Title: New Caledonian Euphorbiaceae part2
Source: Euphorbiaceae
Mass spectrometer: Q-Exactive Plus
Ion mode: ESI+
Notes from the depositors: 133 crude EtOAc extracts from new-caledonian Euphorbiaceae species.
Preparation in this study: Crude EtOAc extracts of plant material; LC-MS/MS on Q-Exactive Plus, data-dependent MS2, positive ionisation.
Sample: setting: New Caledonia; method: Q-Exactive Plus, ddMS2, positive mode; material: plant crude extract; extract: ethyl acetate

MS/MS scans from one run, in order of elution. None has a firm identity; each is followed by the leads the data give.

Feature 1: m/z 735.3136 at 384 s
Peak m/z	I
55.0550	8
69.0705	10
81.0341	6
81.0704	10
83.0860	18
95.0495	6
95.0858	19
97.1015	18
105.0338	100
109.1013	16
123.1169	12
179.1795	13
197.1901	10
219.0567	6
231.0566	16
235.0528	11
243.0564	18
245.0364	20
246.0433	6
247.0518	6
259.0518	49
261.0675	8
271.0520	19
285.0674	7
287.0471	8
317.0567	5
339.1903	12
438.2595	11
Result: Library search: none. No formula scored well. By mass alone: 123.1169 C9H15+, 109.1013 C8H13+, 97.1015 C7H13+, 95.0858 C7H11+, 95.0495 C6H7O+, 83.0860 C6H11+, 81.0704 C6H9+, 81.0341 C5H5O+, 69.0705 C5H9+.

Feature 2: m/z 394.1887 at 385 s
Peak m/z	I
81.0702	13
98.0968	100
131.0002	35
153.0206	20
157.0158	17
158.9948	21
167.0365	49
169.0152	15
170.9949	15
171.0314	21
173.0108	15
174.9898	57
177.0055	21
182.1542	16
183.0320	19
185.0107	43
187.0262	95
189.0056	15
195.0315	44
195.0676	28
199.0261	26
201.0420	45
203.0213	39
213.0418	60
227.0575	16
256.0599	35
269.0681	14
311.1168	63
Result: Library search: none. No formula scored well. By mass alone: 98.0968 C6H12N+, 81.0702 C6H9+.

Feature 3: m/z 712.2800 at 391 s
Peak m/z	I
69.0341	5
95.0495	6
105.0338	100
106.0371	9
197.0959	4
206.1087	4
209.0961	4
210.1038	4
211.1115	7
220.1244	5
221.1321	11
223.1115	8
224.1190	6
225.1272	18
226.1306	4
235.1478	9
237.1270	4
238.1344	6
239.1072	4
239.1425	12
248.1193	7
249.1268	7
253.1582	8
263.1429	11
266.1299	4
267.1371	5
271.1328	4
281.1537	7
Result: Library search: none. No formula scored well. By mass alone: 95.0495 C6H7O+.

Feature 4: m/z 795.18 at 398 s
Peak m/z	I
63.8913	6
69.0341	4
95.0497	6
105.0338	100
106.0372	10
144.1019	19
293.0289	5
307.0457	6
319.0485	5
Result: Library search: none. No formula scored well. By mass alone: 144.1019 C7H14NO2+, 95.0497 C6H7O+.

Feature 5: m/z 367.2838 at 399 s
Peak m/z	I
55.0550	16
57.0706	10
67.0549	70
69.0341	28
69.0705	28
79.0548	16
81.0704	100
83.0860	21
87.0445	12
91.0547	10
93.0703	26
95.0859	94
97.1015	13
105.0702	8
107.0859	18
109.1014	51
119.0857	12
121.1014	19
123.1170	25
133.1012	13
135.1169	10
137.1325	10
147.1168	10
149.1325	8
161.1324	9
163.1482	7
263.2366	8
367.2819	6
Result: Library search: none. No formula scored well. By mass alone: 163.1482 C12H19+, 161.1324 C12H17+, 149.1325 C11H17+, 147.1168 C11H15+, 137.1325 C10H17+, 135.1169 C10H15+, 133.1012 C10H13+, 123.1170 C9H15+, 121.1014 C9H13+, 119.0857 C9H11+, 109.1014 C8H13+, 107.0859 C8H11+, 105.0702 C8H9+, 97.1015 C7H13+, 95.0859 C7H11+, 93.0703 C7H9+, 91.0547 C7H7+, 87.0445 C4H7O2+, 83.0860 C6H11+, 81.0704 C6H9+, 79.0548 C6H7+, 69.0705 C5H9+, 69.0341 C4H5O+, 67.0549 C5H7+.

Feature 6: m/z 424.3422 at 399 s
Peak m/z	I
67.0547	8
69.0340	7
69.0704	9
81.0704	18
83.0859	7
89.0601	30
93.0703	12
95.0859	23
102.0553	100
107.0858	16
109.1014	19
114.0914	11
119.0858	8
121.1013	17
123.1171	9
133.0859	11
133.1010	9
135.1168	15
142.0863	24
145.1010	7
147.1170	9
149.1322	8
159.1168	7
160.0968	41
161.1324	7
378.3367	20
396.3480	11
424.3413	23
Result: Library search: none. No formula scored well. By mass alone: 161.1324 C12H17+, 160.0968 C7H14NO3+, 159.1168 C12H15+, 147.1170 C11H15+, 145.1010 C11H13+, 142.0863 C7H12NO2+, 135.1168 C10H15+, 133.1010 C10H13+, 133.0859 C6H13O3+, 123.1171 C9H15+, 121.1013 C9H13+, 119.0858 C9H11+, 114.0914 C6H12NO+, 109.1014 C8H13+, 107.0858 C8H11+, 102.0553 C4H8NO2+, 95.0859 C7H11+, 93.0703 C7H9+, 89.0601 C4H9O2+, 83.0859 C6H11+, 81.0704 C6H9+, 69.0704 C5H9+, 69.0340 C4H5O+, 67.0547 C5H7+.

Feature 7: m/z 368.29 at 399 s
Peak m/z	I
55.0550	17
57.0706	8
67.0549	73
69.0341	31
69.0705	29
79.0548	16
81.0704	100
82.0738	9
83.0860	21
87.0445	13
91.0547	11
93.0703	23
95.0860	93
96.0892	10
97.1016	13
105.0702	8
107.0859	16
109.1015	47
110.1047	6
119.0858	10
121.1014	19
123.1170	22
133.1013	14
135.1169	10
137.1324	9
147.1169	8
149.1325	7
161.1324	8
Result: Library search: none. No formula scored well. By mass alone: 161.1324 C12H17+, 149.1325 C11H17+, 147.1169 C11H15+, 137.1324 C10H17+, 135.1169 C10H15+, 133.1013 C10H13+, 123.1170 C9H15+, 121.1014 C9H13+, 119.0858 C9H11+, 109.1015 C8H13+, 107.0859 C8H11+, 105.0702 C8H9+, 97.1016 C7H13+, 95.0860 C7H11+, 93.0703 C7H9+, 91.0547 C7H7+, 87.0445 C4H7O2+, 83.0860 C6H11+, 81.0704 C6H9+, 79.0548 C6H7+, 69.0705 C5H9+, 69.0341 C4H5O+, 67.0549 C5H7+.

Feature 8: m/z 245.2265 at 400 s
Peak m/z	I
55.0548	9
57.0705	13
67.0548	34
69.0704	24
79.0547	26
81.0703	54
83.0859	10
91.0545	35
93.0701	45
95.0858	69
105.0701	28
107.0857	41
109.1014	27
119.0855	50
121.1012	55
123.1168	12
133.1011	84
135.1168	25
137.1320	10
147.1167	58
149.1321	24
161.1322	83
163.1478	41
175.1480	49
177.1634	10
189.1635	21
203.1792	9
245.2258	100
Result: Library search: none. No formula scored well. By mass alone: 147.1167 C11H15+, 135.1168 C10H15+, 133.1011 C10H13+, 123.1168 C9H15+, 121.1012 C9H13+, 119.0855 C9H11+, 109.1014 C8H13+, 107.0857 C8H11+, 105.0701 C8H9+, 95.0858 C7H11+, 93.0701 C7H9+, 91.0545 C7H7+, 83.0859 C6H11+, 81.0703 C6H9+, 79.0547 C6H7+, 69.0704 C5H9+, 67.0548 C5H7+, 57.0705 C4H9+, 55.0548 C4H7+.

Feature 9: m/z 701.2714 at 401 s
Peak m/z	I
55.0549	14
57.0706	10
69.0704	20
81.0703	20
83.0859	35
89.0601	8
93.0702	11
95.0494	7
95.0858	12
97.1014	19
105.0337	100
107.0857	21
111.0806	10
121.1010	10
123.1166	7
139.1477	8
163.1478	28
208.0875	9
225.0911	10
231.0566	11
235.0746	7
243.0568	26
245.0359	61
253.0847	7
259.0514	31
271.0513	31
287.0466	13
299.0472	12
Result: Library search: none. No formula scored well. By mass alone: 123.1166 C9H15+, 121.1010 C9H13+, 111.0806 C7H11O+, 107.0857 C8H11+, 97.1014 C7H13+, 95.0858 C7H11+, 95.0494 C6H7O+, 93.0702 C7H9+, 89.0601 C4H9O2+, 83.0859 C6H11+, 81.0703 C6H9+, 69.0704 C5H9+, 55.0549 C4H7+.

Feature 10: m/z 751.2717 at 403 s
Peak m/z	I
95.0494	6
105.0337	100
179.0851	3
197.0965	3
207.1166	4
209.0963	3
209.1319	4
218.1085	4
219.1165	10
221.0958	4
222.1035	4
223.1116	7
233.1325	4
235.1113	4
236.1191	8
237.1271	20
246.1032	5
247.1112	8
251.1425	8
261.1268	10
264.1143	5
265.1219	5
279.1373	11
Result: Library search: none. No formula scored well. By mass alone: 95.0494 C6H7O+.

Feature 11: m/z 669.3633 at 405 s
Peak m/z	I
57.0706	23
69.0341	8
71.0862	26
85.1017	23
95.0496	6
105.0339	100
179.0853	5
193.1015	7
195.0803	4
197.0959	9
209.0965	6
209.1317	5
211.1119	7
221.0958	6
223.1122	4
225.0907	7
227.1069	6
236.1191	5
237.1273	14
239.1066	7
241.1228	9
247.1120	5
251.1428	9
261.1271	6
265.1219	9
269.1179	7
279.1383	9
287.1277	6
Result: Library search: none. No formula scored well. By mass alone: 95.0496 C6H7O+, 85.1017 C6H13+, 71.0862 C5H11+, 69.0341 C4H5O+.

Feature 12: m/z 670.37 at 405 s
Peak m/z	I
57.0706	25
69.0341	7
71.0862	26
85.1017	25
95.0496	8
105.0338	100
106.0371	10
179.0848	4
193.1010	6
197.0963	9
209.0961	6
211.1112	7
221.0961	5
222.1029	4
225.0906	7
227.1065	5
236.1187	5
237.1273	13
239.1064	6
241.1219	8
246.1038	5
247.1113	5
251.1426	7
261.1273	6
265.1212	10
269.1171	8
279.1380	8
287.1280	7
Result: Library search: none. No formula scored well. By mass alone: 95.0496 C6H7O+, 85.1017 C6H13+, 71.0862 C5H11+, 69.0341 C4H5O+.

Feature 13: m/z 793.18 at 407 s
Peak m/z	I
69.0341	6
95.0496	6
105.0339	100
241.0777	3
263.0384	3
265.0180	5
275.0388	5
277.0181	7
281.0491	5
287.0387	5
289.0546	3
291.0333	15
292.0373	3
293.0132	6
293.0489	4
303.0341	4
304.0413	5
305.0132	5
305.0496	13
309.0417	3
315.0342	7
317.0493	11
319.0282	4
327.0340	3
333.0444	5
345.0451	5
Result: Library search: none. No formula scored well. By mass alone: 95.0496 C6H7O+, 69.0341 C4H5O+.

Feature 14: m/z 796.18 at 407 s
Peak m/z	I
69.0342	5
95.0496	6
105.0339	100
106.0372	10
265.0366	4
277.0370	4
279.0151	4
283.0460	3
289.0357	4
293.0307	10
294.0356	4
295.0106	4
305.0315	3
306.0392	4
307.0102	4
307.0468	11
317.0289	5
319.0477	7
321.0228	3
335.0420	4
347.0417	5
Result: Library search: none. No formula scored well. By mass alone: 95.0496 C6H7O+, 69.0342 C4H5O+.

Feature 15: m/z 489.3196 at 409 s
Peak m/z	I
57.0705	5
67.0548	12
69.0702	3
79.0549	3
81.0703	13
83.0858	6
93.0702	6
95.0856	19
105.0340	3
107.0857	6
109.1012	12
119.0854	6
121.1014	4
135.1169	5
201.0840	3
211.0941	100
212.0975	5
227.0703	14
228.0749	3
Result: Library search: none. No formula scored well. By mass alone: 119.0854 C9H11+, 109.1012 C8H13+, 107.0857 C8H11+, 95.0856 C7H11+, 93.0702 C7H9+, 83.0858 C6H11+, 81.0703 C6H9+, 67.0548 C5H7+.
